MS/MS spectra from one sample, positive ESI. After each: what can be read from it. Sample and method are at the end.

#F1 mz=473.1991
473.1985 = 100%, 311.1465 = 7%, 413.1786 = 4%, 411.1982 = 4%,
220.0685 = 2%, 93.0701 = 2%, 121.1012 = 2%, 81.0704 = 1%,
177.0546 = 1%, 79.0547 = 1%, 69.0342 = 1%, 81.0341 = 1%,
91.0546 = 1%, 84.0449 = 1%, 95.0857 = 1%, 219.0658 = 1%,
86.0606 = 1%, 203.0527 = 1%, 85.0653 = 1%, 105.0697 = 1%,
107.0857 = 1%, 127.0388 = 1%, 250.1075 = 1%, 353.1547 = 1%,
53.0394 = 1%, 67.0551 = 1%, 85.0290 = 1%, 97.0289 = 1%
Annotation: Neutral losses: C2H4O2 to 413.1786, C6H10O5 to 311.1465. Fragments with one fitting formula: 127.0388 C6H7O3+, 121.1012 C9H13+, 107.0857 C8H11+, 105.0697 C8H9+, 97.0289 C5H5O2+, 95.0857 C7H11+, 93.0701 C7H9+, 91.0546 C7H7+, 86.0606 C4H8NO+, 85.0653 C5H9O+, 84.0449 C4H6NO+, 81.0704 C6H9+, 79.0547 C6H7+. Often a marker: 91.0546 (benzyl or tropylium), 84.0449 (glutamate or glutamine fragment); isomers are possible. Energy setting: 27.5.

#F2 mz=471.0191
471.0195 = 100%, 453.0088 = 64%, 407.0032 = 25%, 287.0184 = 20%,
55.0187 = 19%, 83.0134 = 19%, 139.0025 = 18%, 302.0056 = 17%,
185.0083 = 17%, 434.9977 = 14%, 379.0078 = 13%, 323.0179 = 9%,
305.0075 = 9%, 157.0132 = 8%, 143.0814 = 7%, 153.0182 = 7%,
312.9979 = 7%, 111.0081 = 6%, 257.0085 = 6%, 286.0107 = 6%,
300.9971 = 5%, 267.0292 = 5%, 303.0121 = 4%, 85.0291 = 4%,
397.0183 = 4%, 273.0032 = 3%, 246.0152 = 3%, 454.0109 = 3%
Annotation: Likely formula C21H10O13 ([M+H]+, ion C21H11O13+). Energy setting: 27.5.
Structure candidates for C21H10O13 [M+H]+, most likely first: Valoneic acid dilactone, O=C(O)c1cc(O)c(O)c(O)c1Oc1cc2c(=O)oc3c(O)c(O)cc4c(=O)oc(c1O)c2c34 (10%); something else (90%)
Peak assignments: m/z 111.0081 C5H3O3+; m/z 471.0195 C21H11O13+ precursor

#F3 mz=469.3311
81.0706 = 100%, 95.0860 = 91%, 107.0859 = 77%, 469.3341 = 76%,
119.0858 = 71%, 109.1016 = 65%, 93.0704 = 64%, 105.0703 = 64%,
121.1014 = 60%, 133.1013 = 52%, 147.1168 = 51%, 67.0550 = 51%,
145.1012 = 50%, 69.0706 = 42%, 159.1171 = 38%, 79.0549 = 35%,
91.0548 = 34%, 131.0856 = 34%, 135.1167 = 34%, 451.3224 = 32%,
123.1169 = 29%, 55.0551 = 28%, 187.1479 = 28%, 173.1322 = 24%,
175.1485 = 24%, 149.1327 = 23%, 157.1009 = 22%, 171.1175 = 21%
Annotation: Likely formula C30H44O4 ([M+H]+, ion C30H45O4+). Class: Prenol lipids. Energy setting: 27.5.
Structure candidates for C30H44O4 [M+H]+, most likely first: CC1(C(=O)O)CCC2(C)CCC3(C)C(=C2C1)CC(=O)C1C2(C)CCC(=O)C(C)(C)C2CCC13C (8%); CC1(C)CCC23CCC4(C)C(CCC5C6(C)CC(=O)C(=O)C(C)(C)C6CCC54C)C2C1OC3=O (3%); something else (89%)
Peak assignments: m/z 55.0551 C4H7+; m/z 67.0550 C5H7+; m/z 69.0706 C5H9+; m/z 79.0549 C6H7+; m/z 81.0706 C6H9+; m/z 91.0548 C7H7+; m/z 93.0704 C7H9+; m/z 95.0860 C7H11+; m/z 105.0703 C8H9+; m/z 107.0859 C8H11+; m/z 109.1016 C8H13+; m/z 119.0858 C9H11+; m/z 121.1014 C9H13+; m/z 123.1169 C9H15+; m/z 131.0856 C10H11+; m/z 133.1013 C10H13+; m/z 135.1167 C10H15+; m/z 145.1012 C11H13+; m/z 147.1168 C11H15+; m/z 149.1327 C11H17+; m/z 157.1009 C12H13+; m/z 159.1171 C12H15+; m/z 171.1175 C13H15+; m/z 173.1322 C13H17+; m/z 175.1485 C13H19+; m/z 187.1479 C14H19+; m/z 451.3224 C30H43O3+; m/z 469.3341 C30H45O4+ precursor

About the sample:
Species named by the depositors: Carya illinoinensis
Acquired on: Q Exactive
Project: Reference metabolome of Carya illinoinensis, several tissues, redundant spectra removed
